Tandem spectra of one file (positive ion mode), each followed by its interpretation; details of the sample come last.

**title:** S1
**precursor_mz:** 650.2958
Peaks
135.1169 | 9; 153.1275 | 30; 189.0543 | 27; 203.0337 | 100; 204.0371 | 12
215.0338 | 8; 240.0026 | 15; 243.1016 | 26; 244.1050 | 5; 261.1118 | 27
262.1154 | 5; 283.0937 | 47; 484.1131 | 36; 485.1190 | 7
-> Main product ions: 261.1118 C15H17O4+, 203.0337 C11H7O4+, 189.0543 C11H9O3+, 153.1275 C10H17O+. Ion C36H44NO10+, likely [M+NH4]+ of C36H40O10; structure open. Confidence 0.78. Retention time: 7.1 min.

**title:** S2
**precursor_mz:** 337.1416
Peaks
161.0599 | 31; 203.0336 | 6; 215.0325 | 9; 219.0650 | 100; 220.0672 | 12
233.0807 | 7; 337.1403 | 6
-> Probably not a sample metabolite as such: calcium adduct ion, CaC12H27NO7+. Confidence 0.53. Retention time: 6.4 min.

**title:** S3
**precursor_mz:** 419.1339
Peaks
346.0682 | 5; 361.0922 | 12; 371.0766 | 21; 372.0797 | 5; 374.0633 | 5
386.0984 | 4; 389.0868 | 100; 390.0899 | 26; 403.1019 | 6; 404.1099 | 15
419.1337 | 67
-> Fragment formulas: 403.1019 C20H19O9+, 389.0868 C19H17O9+, 371.0766 C19H15O8+, 361.0922 C18H17O8+. [M+H]+ of C21H22O9; a weak lead is 7-Hydroxy-3,3',4',5,6,8-hexamethoxyflavone, COc1ccc(-c2oc3c(OC)c(O)c(OC)c(OC)c3c(=O)c2OC)cc1OC or something close to it. Confidence 0.53. Retention time: 6.5 min.
Chance of each structure for C21H22O9 [M+H]+: COc1ccc(-c2oc3c(OC)c(OC)c(OC)c(O)c3c(=O)c2OC)cc1OC (30%); Natsudaidain, COc1ccc(-c2oc3c(OC)c(OC)c(OC)c(OC)c3c(=O)c2O)cc1OC (7%); 7-Hydroxy-3,3',4',5,6,8-hexamethoxyflavone, COc1ccc(-c2oc3c(OC)c(O)c(OC)c(OC)c3c(=O)c2OC)cc1OC (5%); Gardenin A, COc1cc(-c2cc(=O)c3c(O)c(OC)c(OC)c(OC)c3o2)cc(OC)c1OC (3%); something else (55%)

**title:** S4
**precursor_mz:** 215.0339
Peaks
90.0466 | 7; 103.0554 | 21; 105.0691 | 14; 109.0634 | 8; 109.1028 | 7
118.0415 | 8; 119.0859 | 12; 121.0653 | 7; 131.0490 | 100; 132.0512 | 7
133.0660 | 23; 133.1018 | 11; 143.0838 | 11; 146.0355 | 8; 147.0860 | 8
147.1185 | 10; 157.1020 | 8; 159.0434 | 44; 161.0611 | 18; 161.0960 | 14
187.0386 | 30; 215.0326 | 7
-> Losses from the precursor: CO to 187.0386. Main product ions: 187.0386 C11H7O3+, 159.0434 C10H7O2+, 131.0490 C9H7O+. Ion C12H7O4+, likely [M+H]+ of C12H6O4; structure open. Confidence 0.89. Retention time: 6.5 min.

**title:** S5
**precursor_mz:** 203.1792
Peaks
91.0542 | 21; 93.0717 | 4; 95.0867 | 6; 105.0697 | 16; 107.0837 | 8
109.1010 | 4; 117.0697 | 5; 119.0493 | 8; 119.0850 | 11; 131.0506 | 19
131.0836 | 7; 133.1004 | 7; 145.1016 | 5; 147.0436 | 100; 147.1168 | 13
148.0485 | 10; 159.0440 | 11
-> Losses from the precursor: C4H8 to 147.1168. Best ion formula, uncertain: C15H23+. May be an in-source fragment. Much of the strong signal is not assigned to this ion. Retention time: 6.9 min.

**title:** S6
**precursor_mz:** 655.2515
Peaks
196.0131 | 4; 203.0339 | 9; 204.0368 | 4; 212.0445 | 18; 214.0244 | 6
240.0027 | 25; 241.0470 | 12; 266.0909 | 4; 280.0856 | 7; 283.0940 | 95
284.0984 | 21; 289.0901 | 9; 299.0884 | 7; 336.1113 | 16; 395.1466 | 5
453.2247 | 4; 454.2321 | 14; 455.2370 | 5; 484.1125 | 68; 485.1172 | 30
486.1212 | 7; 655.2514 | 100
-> Ion C36H40NaO10+, likely [M+Na]+ of C36H40O10; structure open. Confidence 0.79. Retention time: 7.0 min.
Chance of each structure for C36H40O10 [M+Na]+: COc1ccc2ccc(=O)oc2c1CC1OC2(C=Cc3c(cc4occc4c3OCC=C(C)CCC(O)C(C)(C)O)O2)OC1(C)C (in silico) (15%); something else (85%)

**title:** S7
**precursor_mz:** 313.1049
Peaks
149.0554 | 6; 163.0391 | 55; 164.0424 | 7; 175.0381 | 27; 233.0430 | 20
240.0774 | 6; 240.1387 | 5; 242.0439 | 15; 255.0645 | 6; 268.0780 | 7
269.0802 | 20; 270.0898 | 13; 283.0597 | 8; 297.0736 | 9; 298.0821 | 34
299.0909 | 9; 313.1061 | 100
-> The ion is C16H18NaO5+. Another ion of the same compound would help confirm this. Retention time: 5.7 min.

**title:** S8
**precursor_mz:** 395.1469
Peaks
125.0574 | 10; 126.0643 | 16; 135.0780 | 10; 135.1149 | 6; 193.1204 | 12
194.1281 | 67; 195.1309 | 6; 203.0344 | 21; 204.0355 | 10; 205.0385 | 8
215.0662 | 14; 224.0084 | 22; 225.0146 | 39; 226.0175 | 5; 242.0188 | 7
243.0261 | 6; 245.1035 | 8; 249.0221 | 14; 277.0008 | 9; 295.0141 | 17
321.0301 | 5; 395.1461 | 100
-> Fragments: 243.0261 C11H8NaO5+, 203.0344 C11H7O4+, 193.1204 C10H18NaO2+, 135.0780 C7H12NaO+, 125.0574 C5H10NaO2+. The ion is C21H24NaO6+. Retention time: 5.6 min.

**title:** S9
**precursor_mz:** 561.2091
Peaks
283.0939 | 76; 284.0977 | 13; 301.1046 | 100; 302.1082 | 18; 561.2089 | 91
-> Main product ions: 301.1046 C15H18NaO5+, 283.0939 C15H16NaO4+. Ion C30H34NaO9+, likely [M+Na]+ of C30H34O9; structure open. Confidence 0.83. Retention time: 6.3 min.
Chance of each structure for C30H34O9 [M+Na]+: COc1ccc2c(c1CC(O)C(C)(C)O)OC1(C=C2)OC(Cc2c(OC)ccc3ccc(=O)oc23)C(C)(C)O1 (22%); COc1ccc2ccc(=O)oc2c1CC(OC(Cc1c(OC)ccc2ccc(=O)oc12)C(C)(C)O)C(C)(C)O (in silico) (7%); C=C(C(=O)OC1CC(=O)C(C2OC(=O)C(=C)C2CCC(C)=O)=C1C)C(C=C1C(=O)C=CC1(C)O)CCC(C)=O (6%); something else (65%)

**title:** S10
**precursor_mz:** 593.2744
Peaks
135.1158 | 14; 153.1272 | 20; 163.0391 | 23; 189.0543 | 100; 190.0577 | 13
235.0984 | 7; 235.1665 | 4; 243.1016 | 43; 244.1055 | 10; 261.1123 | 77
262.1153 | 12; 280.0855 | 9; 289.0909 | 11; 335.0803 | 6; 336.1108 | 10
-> Fragments: 261.1123 C15H17O4+, 243.1016 C15H15O3+, 189.0543 C11H9O3+, 163.0391 C9H7O3+. Best ion formula, uncertain: C34H41O9+. Confidence 0.66. Retention time: 7.2 min.

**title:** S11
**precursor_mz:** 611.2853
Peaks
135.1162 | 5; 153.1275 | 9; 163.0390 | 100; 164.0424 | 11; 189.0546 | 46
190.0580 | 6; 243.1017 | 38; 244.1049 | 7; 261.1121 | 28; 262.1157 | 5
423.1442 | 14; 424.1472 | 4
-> Main product ions: 261.1121 C15H17O4+, 243.1017 C15H15O3+, 189.0546 C11H9O3+, 163.0390 C9H7O3+. Ion C34H43O10+, likely [M+H]+ of C34H42O10; structure open. Confidence 0.72. Retention time: 5.8 min.

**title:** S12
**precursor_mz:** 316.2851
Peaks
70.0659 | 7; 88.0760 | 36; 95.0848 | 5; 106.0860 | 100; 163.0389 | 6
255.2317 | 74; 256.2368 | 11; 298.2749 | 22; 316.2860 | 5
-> Losses from the precursor: H2O to 298.2749. Peaks explained: 255.2317 C16H31O2+, 106.0860 C4H12NO2+, 88.0760 C4H10NO+, 70.0659 C4H8N+. [M+H]+ of C18H37NO3; probably N,N-bis(2-hydroxyethyl)tetradecanamide, CCCCCCCCCCCCCC(=O)N(CCO)CCO or a near isomer. Confidence 0.71. Retention time: 7.1 min.
Chance of each structure for C18H37NO3 [M+H]+: N,N-bis(2-hydroxyethyl)tetradecanamide, CCCCCCCCCCCCCC(=O)N(CCO)CCO (71%); something else (29%)

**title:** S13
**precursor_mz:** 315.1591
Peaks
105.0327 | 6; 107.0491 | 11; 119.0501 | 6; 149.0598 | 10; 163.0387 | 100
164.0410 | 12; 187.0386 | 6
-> Assigned ions: 187.0386 C11H7O3+, 163.0387 C9H7O3+, 149.0598 C9H9O2+, 107.0491 C7H7O+, 105.0327 C7H5O+. Ion C19H23O4+, likely [M+H]+ of C19H22O4; structure open. Confidence 0.82. Retention time: 6.2 min.

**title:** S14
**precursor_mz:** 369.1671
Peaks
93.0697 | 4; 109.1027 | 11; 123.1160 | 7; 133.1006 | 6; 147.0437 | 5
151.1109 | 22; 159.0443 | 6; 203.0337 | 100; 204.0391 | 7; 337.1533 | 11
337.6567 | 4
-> Main product ions: 203.0337 C11H7O4+, 151.1109 C10H15O+, 133.1006 C10H13+, 123.1160 C9H15+. Best ion formula, uncertain: C20H26NaO5+. Confidence 0.65. Retention time: 6.0 min.

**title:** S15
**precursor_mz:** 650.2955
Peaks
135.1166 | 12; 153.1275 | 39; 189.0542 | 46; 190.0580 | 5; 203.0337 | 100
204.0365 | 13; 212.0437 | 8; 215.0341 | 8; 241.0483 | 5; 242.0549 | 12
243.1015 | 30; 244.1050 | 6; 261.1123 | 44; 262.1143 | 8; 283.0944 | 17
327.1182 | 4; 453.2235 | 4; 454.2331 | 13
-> Ion C36H44NO10+, likely [M+NH4]+ of C36H40O10; structure open. A better scan would help confirm this. Confidence 0.72. Retention time: 7.2 min.

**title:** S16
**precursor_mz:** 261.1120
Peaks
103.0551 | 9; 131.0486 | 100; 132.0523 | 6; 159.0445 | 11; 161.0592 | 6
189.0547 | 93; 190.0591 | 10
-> Fragments: 189.0547 C11H9O3+, 159.0445 C10H7O2+, 131.0486 C9H7O+, 103.0551 C8H7+. [M+H]+ of C15H16O4; a weak lead is Isomeranzin, COc1ccc2ccc(=O)oc2c1CC(=O)C(C)C or something close to it. Likely class: Coumarins and derivatives. Confidence 0.56. Retention time: 6.7 min.
Chance of each structure: Meranzin, COc1ccc2ccc(=O)oc2c1CC(O)C(C)(C)O as [M+H-H2O]+ (13%); Isomeranzin, COc1ccc2ccc(=O)oc2c1CC(=O)C(C)C as [M+H]+ (9%); Meranzin, COc1ccc2ccc(=O)oc2c1CC1OC1(C)C as [M+H]+ (8%); something else (70%)

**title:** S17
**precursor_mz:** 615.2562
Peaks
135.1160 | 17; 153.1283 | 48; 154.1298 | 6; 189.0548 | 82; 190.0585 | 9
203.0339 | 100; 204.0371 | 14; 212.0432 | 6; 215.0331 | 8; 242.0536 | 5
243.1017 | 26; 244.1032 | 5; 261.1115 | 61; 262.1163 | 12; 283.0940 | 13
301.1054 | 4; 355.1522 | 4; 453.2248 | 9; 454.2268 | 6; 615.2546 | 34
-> Ion C34H40NaO9+, likely [M+Na]+ of C34H40O9; structure open. A better scan would help confirm this. Confidence 0.91. Retention time: 7.0 min.

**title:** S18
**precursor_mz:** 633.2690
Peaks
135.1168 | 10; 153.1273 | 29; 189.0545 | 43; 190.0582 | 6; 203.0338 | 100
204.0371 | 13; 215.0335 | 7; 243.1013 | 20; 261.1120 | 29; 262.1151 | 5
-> Fragment formulas: 261.1120 C15H17O4+, 203.0338 C11H7O4+, 189.0545 C11H9O3+, 153.1273 C10H17O+. Best ion formula, uncertain: C36H41O10+. Confidence 0.61. Retention time: 7.0 min.
Chance of each structure for C36H40O10 [M+H]+: COc1ccc2ccc(=O)oc2c1CC(O)C(C)(C)OC(CCC(C)=CCOc1c2ccoc2cc2oc(=O)ccc12)C(C)(C)O (in silico) (13%); something else (87%)

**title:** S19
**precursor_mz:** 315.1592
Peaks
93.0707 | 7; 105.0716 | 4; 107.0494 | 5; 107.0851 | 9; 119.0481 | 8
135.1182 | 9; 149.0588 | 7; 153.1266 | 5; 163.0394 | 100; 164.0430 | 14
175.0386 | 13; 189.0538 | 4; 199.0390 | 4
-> Assigned ions: 175.0386 C10H7O3+, 163.0394 C9H7O3+. Ion C19H23O4+, likely [M+H]+ of C19H22O4; structure open. Confidence 0.72. Retention time: 6.1 min.
Chance of each structure: CC(=CCOc1ccc2ccc(=O)oc2c1)CCC1OC1(C)C as [M+H]+ (12%); Marmin, CC(=CCOc1ccc2ccc(=O)oc2c1)CCC(O)C(C)(C)O as [M+H-H2O]+ (12%); C=C(C)C(O)CCC(C)=CCOc1ccc2ccc(=O)oc2c1 as [M+H]+ (6%); 7-(8-hydroxy-3,7-dimethylocta-2,6-dienoxy)chromen-2-one, CC(=CCCC(C)=CCOc1ccc2ccc(=O)oc2c1)CO as [M+H]+ (3%); something else (67%)

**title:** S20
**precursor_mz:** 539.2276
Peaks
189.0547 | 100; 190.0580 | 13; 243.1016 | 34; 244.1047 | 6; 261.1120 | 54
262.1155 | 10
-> Fragments: 261.1120 C15H17O4+, 243.1016 C15H15O3+, 189.0547 C11H9O3+. Best ion formula, uncertain: C30H35O9+. Confidence 0.59. Retention time: 6.2 min.
Chance of each structure for C30H34O9 [M+H]+: COc1ccc2ccc(=O)oc2c1CC(OC(Cc1c(OC)ccc2ccc(=O)oc12)C(C)(C)O)C(C)(C)O (in silico) (11%); COc1ccc2c(c1CC(O)C(C)(C)O)OC1(C=C2)OC(Cc2c(OC)ccc3ccc(=O)oc23)C(C)(C)O1 (6%); something else (83%)

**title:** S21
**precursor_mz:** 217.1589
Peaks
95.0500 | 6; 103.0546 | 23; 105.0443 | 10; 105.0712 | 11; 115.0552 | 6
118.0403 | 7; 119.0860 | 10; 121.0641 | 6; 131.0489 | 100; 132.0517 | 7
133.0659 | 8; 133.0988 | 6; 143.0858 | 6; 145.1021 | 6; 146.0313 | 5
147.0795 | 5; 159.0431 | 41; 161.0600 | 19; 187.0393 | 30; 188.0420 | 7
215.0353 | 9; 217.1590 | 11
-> Assigned ions: 131.0489 C9H7O+, 119.0860 C9H11+, 103.0546 C8H7+. Best ion formula, uncertain: C15H21O+. Confidence 0.89. Retention time: 6.4 min.

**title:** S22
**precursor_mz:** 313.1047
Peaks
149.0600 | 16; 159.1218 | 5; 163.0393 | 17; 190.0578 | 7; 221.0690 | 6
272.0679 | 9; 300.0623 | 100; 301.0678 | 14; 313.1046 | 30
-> The ion is C16H18NaO5+. Another ion of the same compound would help confirm this. Much of the strong signal is not assigned to this ion. Retention time: 5.7 min.

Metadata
Source given for the study: food metagenome
Acquired on: maXis
Sample metadata: setting: solid material, frozen; extract: ethanol-water (19:1); food category: food_source_plant; method: C18 reverse phase UHPLC, ESI positive, Bruker maXis impact HD; material: Orange_peel
Study: GFOP - Food - Beverage - Data set 1
Accession: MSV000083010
